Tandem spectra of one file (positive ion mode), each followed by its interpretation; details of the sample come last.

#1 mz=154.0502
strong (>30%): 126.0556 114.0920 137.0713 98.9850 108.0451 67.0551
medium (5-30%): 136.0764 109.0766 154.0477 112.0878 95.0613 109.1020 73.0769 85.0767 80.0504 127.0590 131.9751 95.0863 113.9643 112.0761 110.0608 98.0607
Likely formula C7H7NO3 ([M+H]+, ion C7H8NO3+). Some main peaks are unassigned, so the spectrum may be mixed. RT = 18.6 min

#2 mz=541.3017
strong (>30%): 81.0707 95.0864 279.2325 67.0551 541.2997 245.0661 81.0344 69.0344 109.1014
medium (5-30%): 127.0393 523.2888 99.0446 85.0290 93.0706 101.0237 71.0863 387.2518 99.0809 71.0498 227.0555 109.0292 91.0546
Fragments with one fitting formula: 127.0393 C6H7O3+, 109.1014 C8H13+, 109.0292 C6H5O2+, 101.0237 C4H5O3+, 99.0809 C6H11O+, 99.0446 C5H7O2+, 95.0864 C7H11+, 93.0706 C7H9+, 91.0546 C7H7+, 85.0290 C4H5O2+, 81.0707 C6H9+, 81.0344 C5H5O+, 71.0863 C5H11+, 71.0498 C4H7O+. No formula scored well. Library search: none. RT = 18.5 min

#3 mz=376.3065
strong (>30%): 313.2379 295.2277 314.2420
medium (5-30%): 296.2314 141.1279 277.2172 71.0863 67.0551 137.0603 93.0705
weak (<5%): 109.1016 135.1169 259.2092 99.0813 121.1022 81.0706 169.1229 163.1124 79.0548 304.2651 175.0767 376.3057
Likely formula C20H38O5 ([M+NH4]+, ion C20H42NO5+). RT = 18.6 min

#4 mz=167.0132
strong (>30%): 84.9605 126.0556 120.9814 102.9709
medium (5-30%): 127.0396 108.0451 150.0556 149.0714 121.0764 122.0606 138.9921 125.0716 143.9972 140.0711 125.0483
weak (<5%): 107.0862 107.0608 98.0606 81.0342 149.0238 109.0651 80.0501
Probably not a sample metabolite as such: calcium adduct ion, CaC5H7N2O2+. RT = 18.5 min

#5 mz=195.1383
strong (>30%): 89.0605 81.0707 [C6H9+] 113.9644 131.9748 178.0860 93.0706 [C7H9+] 135.1173 [C10H15+ loss of C2H4O2] 81.0343 [C5H5O+] 150.0913 67.0552 [C5H7+] 178.0491 95.0862 [C7H11+] 195.1389 [C12H19O2+ precursor] 71.9525
medium (5-30%): 168.1024 98.9846 136.0758 133.0864 107.0860 [C8H11+ loss of C4H8O2] 137.0968 [C9H13O+ loss of C3H6O] 111.0445 [C6H7O2+ loss of C6H12] 79.0549 [C6H7+]
Likely formula C12H18O2 ([M+H]+, ion C12H19O2+). RT = 18.7 min

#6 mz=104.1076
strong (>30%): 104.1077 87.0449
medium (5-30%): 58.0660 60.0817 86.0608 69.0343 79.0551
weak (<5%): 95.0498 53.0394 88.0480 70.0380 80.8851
Ion formula C5H14NO+; adduct and structure open. RT = 18.7 min

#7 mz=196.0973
strong (>30%): 196.0978 [C10H14NO3+ precursor] 179.0826 137.0717 179.1201 113.9643
medium (5-30%): 151.0871 178.0867 [C10H12NO2+ loss of H2O] 131.9748 137.0963 [C9H13O+ loss of CHNO2] 168.1023 [C9H14NO2+ loss of CO] 95.0861 [C7H11+] 111.0445 [C6H7O2+ loss of C4H7NO] 150.0921 [C9H12NO+ loss of CH2O2] 123.0920 81.0705 [C6H9+] 178.0503 83.0499 [C5H7O+] 109.0654 [C7H9O+ loss of C3H5NO2] 98.9850 179.1054 105.0707 [C8H9+ loss of C2H5NO3] 67.0551 [C5H7+]
Tentative composition C10H14NO3+. The call may need more than this one scan. RT = 18.5 min

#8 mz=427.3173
strong (>30%): 90.0556 [C3H8NO2+] 244.1546 382.2602 [C21H36NO5+ loss of C2H7N]
medium (5-30%): 275.2019 214.1444 [C11H20NO3+] 67.0549 [C5H7+] 107.0861 [C8H11+] 364.2482 79.0549 [C6H7+] 93.0704 [C7H9+] 383.2644 346.2383 109.1010 [C8H13+] 81.0706 [C6H9+] 121.1013 [C9H13+] 145.1013 [C11H13+] 257.1905 119.0860 [C9H11+] 149.0965 [C10H13O+] 125.0963 [C8H13O+] 281.1375 95.0863 [C7H11+]
Likely formula C23H39NO5 ([M+NH4]+, ion C23H43N2O5+). RT = 18.7 min

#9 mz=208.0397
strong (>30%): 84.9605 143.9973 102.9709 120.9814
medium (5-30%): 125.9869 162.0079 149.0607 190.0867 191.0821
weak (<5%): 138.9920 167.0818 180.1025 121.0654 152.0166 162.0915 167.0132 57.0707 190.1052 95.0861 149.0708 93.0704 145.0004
Probably not a sample metabolite as such: calcium adduct ion, CaC7H10N3O2+. RT = 18.4 min

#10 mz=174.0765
strong (>30%): 174.0783 [C7H12NO4+ precursor] 98.9848 119.0859 80.0502 [C5H6N+ loss of C2H6O4] 126.0554 [C6H8NO2+ loss of CH4O2] 133.1016 68.0503 [C4H6N+] 128.0708 [C6H10NO2+ loss of CH2O2] 108.0448 [C6H6NO+ loss of CH6O3] 132.0810 105.0705 86.0605 [C4H8NO+ loss of C3H4O3] 146.0815 [C6H12NO3+ loss of CO] 87.0448 [C4H7O2+ loss of C3H5NO2] 81.0341 [C5H5O+ loss of C2H7NO3] 128.1074 156.0657 [C7H10NO3+ loss of H2O]
medium (5-30%): 82.0659 [C5H8N+ loss of C2H4O4] 96.0448 [C5H6NO+ loss of C2H6O3] 110.0607 [C6H8NO+ loss of CH2O2 + H2O] 156.1026 146.0603
Tentative composition C7H12NO4+. RT = 18.6 min

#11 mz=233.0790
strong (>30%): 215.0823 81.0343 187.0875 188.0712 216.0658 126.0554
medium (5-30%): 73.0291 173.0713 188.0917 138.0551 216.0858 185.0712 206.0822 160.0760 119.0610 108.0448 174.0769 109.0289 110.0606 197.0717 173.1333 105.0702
Fragments with one fitting formula: 126.0554 C6H8NO2+, 110.0606 C6H8NO+, 109.0289 C6H5O2+, 108.0448 C6H6NO+, 105.0702 C8H9+, 81.0343 C5H5O+, 73.0291 C3H5O2+. No formula scored well. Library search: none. RT = 18.4 min

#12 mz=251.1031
strong (>30%): 251.1032 [C12H15N2O4+ precursor] 98.9850 233.0929 [C12H13N2O3+ loss of H2O] 215.0822 [C12H11N2O2+ loss of 2 H2O]
medium (5-30%): 173.0719 [C10H9N2O+ loss of C2H6O3] 187.0873 [C11H11N2O+ loss of CH2O2 + H2O] 95.0863 [C7H11+] 224.0931 [C11H14NO4+ loss of HCN] 59.0499 [C3H7O+] 81.0341 [C5H5O+] 81.0705 [C6H9+] 234.0757 67.0550 [C5H7+] 203.0819 [C11H11N2O2+ loss of CH4O2] 188.0714 [C11H10NO2+ loss of CH5NO2] 206.0814 [C11H12NO3+ loss of CH3NO] 233.1536 161.0719 [C9H9N2O+ loss of C3H6O3] 71.0498 [C4H7O+] 93.0704 [C7H9+] 111.0447 [C6H7O2+] 91.0548 [C7H7+]
Tentative composition C12H15N2O4+. RT = 18.7 min.
Structure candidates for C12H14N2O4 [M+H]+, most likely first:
  2-(furan-2-yl)-5-(2S,3S,4-trihydroxybutyl)pyrazine, OCC(O)C(O)Cc1cnc(-c2ccco2)cn1, p=0.10
  2-(furan-2-yl)-6-(2S,3S,4-trihydroxybutyl)pyrazine, OCC(O)C(O)Cc1cncc(-c2ccco2)n1, p=0.10
  not listed, p=0.80

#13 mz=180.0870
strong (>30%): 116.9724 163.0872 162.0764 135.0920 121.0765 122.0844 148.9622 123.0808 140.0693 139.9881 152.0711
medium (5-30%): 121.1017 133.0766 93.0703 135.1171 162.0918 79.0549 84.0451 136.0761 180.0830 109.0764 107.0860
Likely formula C6H13NO5 ([M+H]+, ion C6H14NO5+). Some main peaks are unassigned, so the spectrum may be mixed. RT = 18.6 min

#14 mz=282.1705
strong (>30%): 282.1710 [C15H24NO4+ precursor] 114.9619 89.0605
medium (5-30%): 236.1655 [C14H22NO2+ loss of CH2O2] 60.0453 [C2H6NO+] 133.0864 171.0237 81.0706 [C6H9+] 107.0860 [C8H11+] 93.0705 [C7H9+] 95.0861 [C7H11+] 265.1808 109.1017 [C8H13+] 121.1017 [C9H13+] 177.1134
weak (<5%): 135.1172 [C10H15+] 254.1770 [C14H24NO3+ loss of CO] 67.0550 [C5H7+] 247.1694 237.1683 79.0550 [C6H7+] 134.0965 [C9H12N+]
Ion formula C15H24NO4+; adduct and structure open. RT = 18.6 min

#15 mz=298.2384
strong (>30%): 90.0557 [C3H8NO2+] 101.0606 [C5H9O2+] 111.0447 [C6H7O2+] 129.0552 [C6H9O3+]
medium (5-30%): 153.1283 [C10H17O+] 147.0655 69.0708 [C5H9+] 135.1172 [C10H15+] 298.2383 [C17H32NO3+ precursor] 130.9391 83.0499 [C5H7O+] 81.0705 [C6H9+] 55.0551 [C4H7+] 187.0016 107.0861 [C8H11+] 109.1017 [C8H13+] 93.0704 [C7H9+] 95.0863 [C7H11+] 67.0549 [C5H7+] 76.0400 [C2H6NO2+] 171.1387 [C10H19O2+] 79.0549 [C6H7+]
Likely formula C17H31NO3 ([M+H]+, ion C17H32NO3+). RT = 18.5 min

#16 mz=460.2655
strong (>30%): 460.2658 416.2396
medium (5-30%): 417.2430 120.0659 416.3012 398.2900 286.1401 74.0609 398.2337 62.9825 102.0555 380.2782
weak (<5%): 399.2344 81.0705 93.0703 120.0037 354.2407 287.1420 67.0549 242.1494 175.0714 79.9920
Fragments with one fitting formula: 120.0659 C4H10NO3+, 102.0555 C4H8NO2+. No formula scored well. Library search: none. RT = 18.6 min

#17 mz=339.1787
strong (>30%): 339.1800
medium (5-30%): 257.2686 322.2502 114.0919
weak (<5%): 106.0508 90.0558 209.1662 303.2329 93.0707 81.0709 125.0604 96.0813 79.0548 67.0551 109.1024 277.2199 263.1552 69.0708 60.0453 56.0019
Ion formula C16H28NaO6+; adduct and structure open. Another ion of the same compound would help confirm this. RT = 18.5 min

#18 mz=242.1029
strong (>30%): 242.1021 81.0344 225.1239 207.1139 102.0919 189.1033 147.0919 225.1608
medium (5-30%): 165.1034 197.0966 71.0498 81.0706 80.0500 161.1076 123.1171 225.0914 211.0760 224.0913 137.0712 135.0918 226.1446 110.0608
Losses from the precursor: C5H8O4 to 110.0608, C6H10O5 to 80.0500. Fragments with one fitting formula: 165.1034 C9H13N2O+, 110.0608 C6H8NO+, 102.0919 C5H12NO+, 81.0706 C6H9+, 81.0344 C5H5O+, 80.0500 C5H6N+, 71.0498 C4H7O+. No formula scored well. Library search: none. RT = 18.6 min

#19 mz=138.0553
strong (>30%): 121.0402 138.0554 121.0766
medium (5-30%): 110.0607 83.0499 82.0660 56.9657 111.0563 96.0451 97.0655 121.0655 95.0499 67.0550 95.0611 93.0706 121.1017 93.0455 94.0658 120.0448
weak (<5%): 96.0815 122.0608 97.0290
Tentative composition C7H8NO2+. Some main peaks are unassigned, so the spectrum may be mixed. RT = 18.6 min

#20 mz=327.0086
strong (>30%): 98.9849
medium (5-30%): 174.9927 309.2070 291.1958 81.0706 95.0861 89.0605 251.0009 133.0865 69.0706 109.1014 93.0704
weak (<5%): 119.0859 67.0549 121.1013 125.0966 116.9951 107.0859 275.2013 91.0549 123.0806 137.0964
Likely formula C9H18Cl3O4P ([M+H]+, ion C9H19Cl3O4P+). RT = 18.7 min

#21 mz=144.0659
strong (>30%): 144.0661 [C6H10NO3+ precursor] 121.9668 98.0608 [C5H8NO+ loss of CH2O2]
medium (5-30%): 126.0556 [C6H8NO2+ loss of H2O] 62.9300 98.0973 84.0452 [C4H6NO+ loss of C2H4O2] 85.0293 [C4H5O2+ loss of C2H5NO] 96.0452 [C5H6NO+ loss of CH4O2] 70.0660 [C4H8N+ loss of C2H2O3] 99.0448 [C5H7O2+ loss of CH3NO] 97.0293 [C5H5O2+ loss of CH5NO] 80.0503 [C5H6N+ loss of CH2O2 + H2O]
weak (<5%): 81.0343 [C5H5O+ loss of CH5NO2] 102.0558 [C4H8NO2+ loss of C2H2O] 86.0245 [C3H4NO2+ loss of C3H6O] 69.0345 [C4H5O+ loss of C2H5NO2] 103.9561 127.0590 114.0555 [C5H8NO2+ loss of CH2O] 99.0639 60.0455 [C2H6NO+ loss of C4H4O2]
Ion formula C6H10NO3+; adduct and structure open. RT = 18.5 min

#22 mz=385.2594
strong (>30%): 367.2463 271.1549 [C14H23O5+] 293.2122 [C18H29O3+ loss of C3H8O3] 106.0507 385.2617 [C21H37O6+ precursor] 143.0708 [C7H11O3+] 95.0862 [C7H11+] 71.0865 [C5H11+] 67.0550 [C5H7+] 81.0705 [C6H9+] 133.1014 [C10H13+] 109.1015 [C8H13+] 93.0705 [C7H9+] 87.0447 [C4H7O2+] 99.0809 [C6H11O+] 60.0452 275.2017 [C18H27O2+]
medium (5-30%): 107.0861 [C8H11+] 151.1122 [C10H15O+] 368.2502 57.0344 [C3H5O+] 95.0501 [C6H7O+]
Likely formula C21H36O6 ([M+H]+, ion C21H37O6+). RT = 18.5 min

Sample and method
Organism: Cyrtopodium glutiniferum
Acquired on: Q Exactive Plus
Preparation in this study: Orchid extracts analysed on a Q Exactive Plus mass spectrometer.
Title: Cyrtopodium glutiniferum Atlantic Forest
